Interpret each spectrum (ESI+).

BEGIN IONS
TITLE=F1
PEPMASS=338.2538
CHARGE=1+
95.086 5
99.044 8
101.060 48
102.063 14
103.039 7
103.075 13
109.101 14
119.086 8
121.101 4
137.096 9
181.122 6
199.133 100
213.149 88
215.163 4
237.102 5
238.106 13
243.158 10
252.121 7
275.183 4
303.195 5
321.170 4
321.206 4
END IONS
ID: Main product ions: 109.101 C8H13+, 101.060 C5H9O2+. Ion C16H36NO6+, likely [M+NH4]+ of C16H32O6; structure open. Much of the strong signal is not assigned to this ion. tR 9.4 min.

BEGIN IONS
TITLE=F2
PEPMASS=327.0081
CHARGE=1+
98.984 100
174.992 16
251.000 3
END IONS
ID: Tentative composition C9H19Cl3O4P+. tR 9.4 min.
Ranked candidates for C9H18Cl3O4P [M+H]+: Tris(2-chloropropyl) phosphate, CC(Cl)COP(=O)(OCC(C)Cl)OCC(C)Cl: 0.39 | Tris(1-chloro-2-propyl)phosphate, CC(CCl)OP(=O)(OC(C)CCl)OC(C)CCl: 0.17 | bis(1-chloropropan-2-yl) 2-chloropropyl phosphate, CC(Cl)COP(=O)(OC(C)CCl)OC(C)CCl: 0.06 | 1-chloropropan-2-yl bis(2-chloropropyl) phosphate, CC(Cl)COP(=O)(OCC(C)Cl)OC(C)CCl: 0.04 | Tris(3-chloropropyl) phosphate, O=P(OCCCCl)(OCCCCl)OCCCCl: 0.04 | something else: 0.30

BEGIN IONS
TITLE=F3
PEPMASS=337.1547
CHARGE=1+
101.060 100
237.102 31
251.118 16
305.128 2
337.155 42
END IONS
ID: Ion C20H21N2O3+, likely [M+H]+ of C20H20N2O3; structure open. tR 9.4 min.

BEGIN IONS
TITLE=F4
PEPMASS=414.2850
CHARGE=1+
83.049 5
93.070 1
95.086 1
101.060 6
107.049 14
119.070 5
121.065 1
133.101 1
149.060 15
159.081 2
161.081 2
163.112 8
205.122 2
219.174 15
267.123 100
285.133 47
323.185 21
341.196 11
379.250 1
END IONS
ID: Ion formula C22H40NO6+; adduct and structure open. Much of the strong signal is not assigned to this ion. tR 9.4 min.

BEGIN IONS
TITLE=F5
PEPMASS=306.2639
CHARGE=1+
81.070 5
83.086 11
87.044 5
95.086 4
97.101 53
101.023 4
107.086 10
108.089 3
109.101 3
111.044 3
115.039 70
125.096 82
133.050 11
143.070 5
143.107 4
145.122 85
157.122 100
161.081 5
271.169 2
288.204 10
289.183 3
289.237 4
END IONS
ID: Tentative composition C16H36NO4+. tR 9.5 min.

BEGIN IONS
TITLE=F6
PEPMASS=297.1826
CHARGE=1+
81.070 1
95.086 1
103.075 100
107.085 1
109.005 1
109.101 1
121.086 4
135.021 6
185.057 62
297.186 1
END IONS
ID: Fragments with one fitting formula: 103.075 C5H11O2+. Candidate ion formulas, none certain: C13H30O5P+, score 0.45. tR 9.5 min.

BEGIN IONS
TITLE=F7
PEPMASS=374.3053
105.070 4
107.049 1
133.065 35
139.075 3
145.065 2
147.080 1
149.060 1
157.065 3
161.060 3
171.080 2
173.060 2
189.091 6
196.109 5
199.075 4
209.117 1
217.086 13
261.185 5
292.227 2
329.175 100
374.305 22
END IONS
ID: Ion formula C24H40NO2+; adduct and structure open. This scan alone may not settle the call. Much of the strong signal is not assigned to this ion. tR 9.5 min.

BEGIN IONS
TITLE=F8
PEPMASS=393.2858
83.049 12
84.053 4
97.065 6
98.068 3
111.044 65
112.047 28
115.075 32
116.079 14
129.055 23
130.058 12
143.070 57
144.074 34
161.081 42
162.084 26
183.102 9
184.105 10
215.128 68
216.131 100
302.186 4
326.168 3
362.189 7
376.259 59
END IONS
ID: Neutral losses: NH3 to 376.259. Tentative composition C21H37N4O3+. This scan alone may not settle the call. tR 9.5 min.

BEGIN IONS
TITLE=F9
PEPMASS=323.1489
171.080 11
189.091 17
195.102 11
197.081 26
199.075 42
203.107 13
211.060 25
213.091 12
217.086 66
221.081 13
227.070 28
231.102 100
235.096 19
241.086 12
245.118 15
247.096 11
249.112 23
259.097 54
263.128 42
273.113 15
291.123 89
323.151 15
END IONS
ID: Neutral losses: CH4O to 291.123, C2H4O2 to 263.128. [M+H]+ of C17H22O6; a weak lead is COC(=O)CCC(C)=CCC1=C(C)C(=O)C(OC)=C(OC)C1=O or something close to it. tR 9.6 min.
Ranked candidates for C17H22O6 [M+H]+: COC(=O)CCC(C)=CCC1=C(C)C(=O)C(OC)=C(OC)C1=O: 0.35 | COC(=O)C1CCC(C2=C(C)C(=O)C(OC)=C(OC)C2=O)CC1: 0.03 | something else: 0.62

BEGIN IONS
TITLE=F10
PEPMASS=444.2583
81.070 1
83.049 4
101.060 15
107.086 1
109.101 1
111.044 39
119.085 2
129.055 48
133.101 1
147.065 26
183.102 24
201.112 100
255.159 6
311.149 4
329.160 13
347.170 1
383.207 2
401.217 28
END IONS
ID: Tentative composition C20H39NNaO8+. This ion alone may not settle the call. tR 9.6 min.

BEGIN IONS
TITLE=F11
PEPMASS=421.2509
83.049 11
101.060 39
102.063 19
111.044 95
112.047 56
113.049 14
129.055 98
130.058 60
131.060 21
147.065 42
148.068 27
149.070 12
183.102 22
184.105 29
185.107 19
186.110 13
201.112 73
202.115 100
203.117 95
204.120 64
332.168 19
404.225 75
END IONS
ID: Probably not a sample metabolite as such: magnesium adduct ion, MgC18H39NO8+. tR 9.6 min.

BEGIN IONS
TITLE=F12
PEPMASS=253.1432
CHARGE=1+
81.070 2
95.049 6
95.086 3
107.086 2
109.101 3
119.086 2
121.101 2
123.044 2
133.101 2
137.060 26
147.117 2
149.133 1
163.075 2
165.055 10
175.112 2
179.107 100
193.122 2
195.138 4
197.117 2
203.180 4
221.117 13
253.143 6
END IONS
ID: Neutral losses: CH4O to 221.117. Ion C14H21O4+, likely [M+H]+ of C14H20O4; structure open. tR 9.7 min.

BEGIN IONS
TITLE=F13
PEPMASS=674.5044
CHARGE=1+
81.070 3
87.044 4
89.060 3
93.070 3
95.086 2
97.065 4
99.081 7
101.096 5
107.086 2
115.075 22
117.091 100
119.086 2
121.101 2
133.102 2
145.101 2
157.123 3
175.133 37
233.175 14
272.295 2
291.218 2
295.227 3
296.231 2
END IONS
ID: Tentatively PPG (11), CC(O)COC(C)COC(C)COC(C)COC(C)COC(C)COC(C)COC(C)COC(C)COC(C)COC(C)CO (C33H68O12, [M+NH4]+). Class: Organooxygen compounds. tR 9.7 min.
Ranked candidates for C33H68O12 [M+NH4]+: PPG (11), CC(O)COC(C)COC(C)COC(C)COC(C)COC(C)COC(C)COC(C)COC(C)COC(C)COC(C)CO: 0.70 | something else: 0.30

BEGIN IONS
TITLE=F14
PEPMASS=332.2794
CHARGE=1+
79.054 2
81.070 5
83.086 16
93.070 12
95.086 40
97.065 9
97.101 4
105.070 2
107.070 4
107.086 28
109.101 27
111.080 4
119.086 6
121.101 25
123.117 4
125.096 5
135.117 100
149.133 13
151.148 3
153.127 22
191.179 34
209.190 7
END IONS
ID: Ion C18H38NO4+, likely [M+NH4]+ of C18H34O4; structure open. tR 9.7 min.
Ranked candidates for C18H34O4 [M+NH4]+: CC(C)CC(C)(C#CC(C)(CC(C)C)OCCO)OCCO: 0.29 | something else: 0.71

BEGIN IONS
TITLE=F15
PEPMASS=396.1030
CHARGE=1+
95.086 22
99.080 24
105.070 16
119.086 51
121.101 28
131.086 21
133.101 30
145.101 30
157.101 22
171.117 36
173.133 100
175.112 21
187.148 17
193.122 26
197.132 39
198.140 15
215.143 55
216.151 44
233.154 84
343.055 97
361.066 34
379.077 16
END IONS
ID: Neutral losses: NH3 to 379.077, H2O + NH3 to 361.066. Fragments with one fitting formula: 173.133 C13H17+, 171.117 C13H15+, 119.086 C9H11+. tR 9.8 min.

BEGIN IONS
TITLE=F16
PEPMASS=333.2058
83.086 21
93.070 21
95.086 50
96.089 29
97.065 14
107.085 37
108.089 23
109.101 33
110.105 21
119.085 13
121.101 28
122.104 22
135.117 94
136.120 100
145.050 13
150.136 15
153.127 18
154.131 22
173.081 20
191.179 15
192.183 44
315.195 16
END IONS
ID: Neutral losses: H2O to 315.195. Fragment formulas: 135.117 C10H15+, 109.101 C8H13+, 107.085 C8H11+, 95.086 C7H11+. Ion C20H29O4+, likely [M+H]+ of C20H28O4; structure open. tR 9.8 min.

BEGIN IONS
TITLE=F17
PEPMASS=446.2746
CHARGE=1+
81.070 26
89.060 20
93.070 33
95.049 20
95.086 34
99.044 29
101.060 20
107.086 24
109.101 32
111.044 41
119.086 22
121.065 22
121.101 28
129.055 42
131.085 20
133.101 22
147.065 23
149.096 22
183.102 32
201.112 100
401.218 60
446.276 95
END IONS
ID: Neutral losses: C2H7N to 401.218. Ion C22H40NO8+, likely [M+NH4]+ of C22H36O8; structure open. tR 9.8 min.

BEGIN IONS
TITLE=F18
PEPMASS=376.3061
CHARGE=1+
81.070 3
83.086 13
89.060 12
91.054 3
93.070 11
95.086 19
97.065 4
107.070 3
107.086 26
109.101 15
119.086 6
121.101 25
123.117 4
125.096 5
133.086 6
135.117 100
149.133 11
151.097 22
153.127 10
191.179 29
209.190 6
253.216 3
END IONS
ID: Candidate ion formulas, none certain: C20H42NO5+, score 0.68. Under C20H42NO5+: main product ions: 191.179 C14H23+, 135.117 C10H15+. tR 9.8 min.

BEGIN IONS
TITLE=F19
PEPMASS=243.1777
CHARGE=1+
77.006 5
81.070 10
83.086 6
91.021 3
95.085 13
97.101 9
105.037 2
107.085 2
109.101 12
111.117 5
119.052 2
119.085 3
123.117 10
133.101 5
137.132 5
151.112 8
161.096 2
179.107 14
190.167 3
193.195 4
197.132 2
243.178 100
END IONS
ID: Ion C14H27OS+, likely [M+H]+ of C14H26OS; structure open. tR 9.8 min.

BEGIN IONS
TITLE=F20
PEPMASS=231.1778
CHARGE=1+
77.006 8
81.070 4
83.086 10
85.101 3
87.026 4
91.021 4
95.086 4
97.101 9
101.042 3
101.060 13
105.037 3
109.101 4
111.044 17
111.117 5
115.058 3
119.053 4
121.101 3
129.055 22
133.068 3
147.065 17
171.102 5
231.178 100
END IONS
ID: Ion C13H27OS+, likely [M+H]+ of C13H26OS; structure open. This scan alone may not settle the call. tR 9.9 min.

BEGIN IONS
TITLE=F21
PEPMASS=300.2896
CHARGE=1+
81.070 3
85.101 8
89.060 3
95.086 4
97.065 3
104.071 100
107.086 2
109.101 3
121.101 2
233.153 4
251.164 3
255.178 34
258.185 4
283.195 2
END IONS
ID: Fragments with one fitting formula: 104.071 C4H10NO2+, 85.101 C6H13+. tR 9.9 min.

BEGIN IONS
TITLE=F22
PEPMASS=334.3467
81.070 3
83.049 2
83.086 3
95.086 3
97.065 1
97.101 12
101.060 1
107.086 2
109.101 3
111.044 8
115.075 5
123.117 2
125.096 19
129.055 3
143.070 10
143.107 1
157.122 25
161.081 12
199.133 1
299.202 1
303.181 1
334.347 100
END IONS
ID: Fragments with one fitting formula: 125.096 C8H13O+, 111.044 C6H7O2+, 97.101 C7H13+. tR 10.0 min.

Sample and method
Source given for the study: environmental samples
Acquired on: Q Exactive
Preparation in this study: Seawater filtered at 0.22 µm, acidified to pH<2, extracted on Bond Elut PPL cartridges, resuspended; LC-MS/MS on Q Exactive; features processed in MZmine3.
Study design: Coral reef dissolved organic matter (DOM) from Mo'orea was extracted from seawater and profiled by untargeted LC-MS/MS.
Setting: coral reef, Mo'orea
Material: seawater DOM (PPL extract)
Method: Q Exactive LC-MS/MS, PPL extract
Data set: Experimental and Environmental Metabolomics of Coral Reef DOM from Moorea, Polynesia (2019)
